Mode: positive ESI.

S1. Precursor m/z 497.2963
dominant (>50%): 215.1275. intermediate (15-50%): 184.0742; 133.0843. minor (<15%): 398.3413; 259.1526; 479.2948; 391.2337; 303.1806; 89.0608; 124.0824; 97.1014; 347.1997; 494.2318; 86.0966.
By mass alone: 97.1014 C7H13+, 86.0966 C5H12N+. Retention time: 2.7 min.

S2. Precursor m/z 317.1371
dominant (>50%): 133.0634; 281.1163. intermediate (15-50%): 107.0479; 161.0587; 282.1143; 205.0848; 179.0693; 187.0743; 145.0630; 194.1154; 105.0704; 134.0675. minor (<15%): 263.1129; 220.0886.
Losses from the precursor: 2 H2O to 281.1163. Assigned ions: 281.1163 C18H17O3+, 205.0848 C12H13O3+, 179.0693 C10H11O3+, 161.0587 C10H9O2+, 133.0634 C9H9O+, 107.0479 C7H7O+. Likely formula C18H20O5 ([M+H]+, ion C18H21O5+). Retention time: 2.5 min.
Structure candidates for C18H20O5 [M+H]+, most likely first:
- O=C(O)CCc1cc(O)cc(C(CO)Cc2cccc(O)c2)c1 0.06
- Sequosempervirin B, COc1cc(C(C=Cc2ccc(O)cc2)C(O)CO)ccc1O 0.04
- something else 0.90

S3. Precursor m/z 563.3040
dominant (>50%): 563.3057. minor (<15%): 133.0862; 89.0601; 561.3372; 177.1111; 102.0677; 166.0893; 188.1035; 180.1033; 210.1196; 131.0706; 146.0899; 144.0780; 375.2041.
Likely formula C25H48O12 ([M+Na]+, ion C25H48NaO12+). Another ion of the same compound would help confirm this. Retention time: 2.7 min.

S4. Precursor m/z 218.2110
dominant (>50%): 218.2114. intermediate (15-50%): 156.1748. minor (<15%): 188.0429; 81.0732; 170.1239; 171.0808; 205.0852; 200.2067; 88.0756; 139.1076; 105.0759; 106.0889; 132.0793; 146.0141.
Peaks explained: 156.1748 C10H22N+, 88.0756 C4H10NO+. Likely formula C12H27NO2 ([M+H]+, ion C12H28NO2+). Retention time: 2.5 min.

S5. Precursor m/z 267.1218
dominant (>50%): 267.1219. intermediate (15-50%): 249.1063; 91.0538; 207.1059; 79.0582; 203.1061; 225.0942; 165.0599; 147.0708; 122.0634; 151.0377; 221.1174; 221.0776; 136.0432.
Losses from the precursor: CH2O2 + H2O to 203.1061. Peaks explained: 221.1174 C13H17O3+, 203.1061 C13H15O2+, 151.0377 C8H7O3+, 91.0538 C7H7+. Ion formula probably C14H19O5+. Much of the strong signal is not assigned to this ion. Retention time: 2.6 min.

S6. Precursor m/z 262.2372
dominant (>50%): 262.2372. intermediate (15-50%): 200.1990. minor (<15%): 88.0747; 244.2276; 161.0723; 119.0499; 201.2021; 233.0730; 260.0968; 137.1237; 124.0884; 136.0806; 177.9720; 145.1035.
Ion formula probably C14H32NO3+. This scan alone may not settle the call. Retention time: 2.5 min.

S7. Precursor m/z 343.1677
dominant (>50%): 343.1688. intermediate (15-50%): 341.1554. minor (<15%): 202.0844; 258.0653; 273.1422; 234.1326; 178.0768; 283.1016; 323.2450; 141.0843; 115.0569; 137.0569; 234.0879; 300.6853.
No annotation. Retention time: 2.6 min.

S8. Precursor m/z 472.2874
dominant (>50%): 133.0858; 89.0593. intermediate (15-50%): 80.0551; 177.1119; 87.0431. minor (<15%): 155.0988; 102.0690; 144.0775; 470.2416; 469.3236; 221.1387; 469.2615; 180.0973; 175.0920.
By mass alone: 133.0858 C6H13O3+, 89.0593 C4H9O2+, 87.0431 C4H7O2+. Commonly read as 133.0858 (polyethylene glycol unit), 89.0593 (polyethylene glycol unit), though other structures fit. Retention time: 2.5 min.

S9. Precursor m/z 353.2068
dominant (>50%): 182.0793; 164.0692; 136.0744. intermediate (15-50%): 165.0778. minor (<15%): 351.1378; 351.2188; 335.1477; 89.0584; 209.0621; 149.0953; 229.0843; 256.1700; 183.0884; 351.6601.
Peaks explained: 164.0692 C9H10NO2+, 149.0953 C10H13O+, 136.0744 C8H10NO+. Ion formula probably C18H29N2O5+. Retention time: 2.5 min.
Structure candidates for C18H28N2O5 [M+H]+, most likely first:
- CC(C)(C)OC(=O)NC(C=CC(=O)OC1CCC1)CC1CCNC1=O 0.21
- something else 0.79

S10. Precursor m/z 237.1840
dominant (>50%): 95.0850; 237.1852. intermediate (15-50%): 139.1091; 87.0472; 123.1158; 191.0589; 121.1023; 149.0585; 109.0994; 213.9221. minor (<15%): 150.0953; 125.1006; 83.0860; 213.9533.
Fragments: 123.1158 C9H15+, 95.0850 C7H11+, 83.0860 C6H11+. The ion is C15H25O2+. Retention time: 2.5 min.

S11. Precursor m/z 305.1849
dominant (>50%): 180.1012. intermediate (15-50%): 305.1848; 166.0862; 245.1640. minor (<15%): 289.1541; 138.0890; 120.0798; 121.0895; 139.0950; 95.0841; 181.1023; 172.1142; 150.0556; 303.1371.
Losses from the precursor: C2H4O2 to 245.1640. Likely formula C17H24N2O3 ([M+H]+, ion C17H25N2O3+). This scan alone may not settle the call. Retention time: 2.5 min.

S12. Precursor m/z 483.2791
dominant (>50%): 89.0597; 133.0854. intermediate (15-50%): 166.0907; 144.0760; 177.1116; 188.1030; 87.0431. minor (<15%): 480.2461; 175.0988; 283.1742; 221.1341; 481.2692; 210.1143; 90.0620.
By mass alone: 144.0760 C5H10N3O2+, 89.0597 C4H9O2+, 87.0431 C4H7O2+. Commonly read as 89.0597 (polyethylene glycol unit), though other structures fit. Retention time: 2.5 min.

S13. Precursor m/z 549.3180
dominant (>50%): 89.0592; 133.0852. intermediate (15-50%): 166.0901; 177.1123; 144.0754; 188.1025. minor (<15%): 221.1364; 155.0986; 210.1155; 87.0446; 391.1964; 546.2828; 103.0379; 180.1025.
By mass alone: 103.0379 C4H7O3+, 89.0592 C4H9O2+, 87.0446 C4H7O2+. Commonly read as 89.0592 (polyethylene glycol unit), though other structures fit. Retention time: 2.5 min.

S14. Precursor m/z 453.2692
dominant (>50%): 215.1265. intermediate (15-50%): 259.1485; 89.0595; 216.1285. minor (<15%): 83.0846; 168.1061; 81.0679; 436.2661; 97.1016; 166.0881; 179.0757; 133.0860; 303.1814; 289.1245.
Likely formula C21H40O10 ([M+H]+, ion C21H41O10+). This scan alone may not settle the call. Retention time: 2.7 min.
Structure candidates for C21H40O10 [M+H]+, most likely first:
- O=C(O)CCCCCCCC(=O)OCCOCCOCCOCCOCCOCCO (in silico) 0.15
- something else 0.85

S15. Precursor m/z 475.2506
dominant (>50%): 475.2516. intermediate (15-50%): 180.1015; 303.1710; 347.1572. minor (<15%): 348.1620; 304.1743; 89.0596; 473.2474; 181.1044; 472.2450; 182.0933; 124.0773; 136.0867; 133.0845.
Ion formula probably C21H40NaO10+. Another ion of the same compound would help confirm this. Retention time: 2.7 min.

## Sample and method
Species: Homo sapiens
Acquired on: maXis
Preparation in this study: Fecal swabs extracted in 90% ethanol with sonication, dried and resuspended; reverse-phase C18 UHPLC with water/acetonitrile and 0.1% formic acid, Bruker Impact HD qTOF, data-dependent MS/MS.
Material: feces (swab extract)
Extract: 90% ethanol
Study: AMG 500 09202016
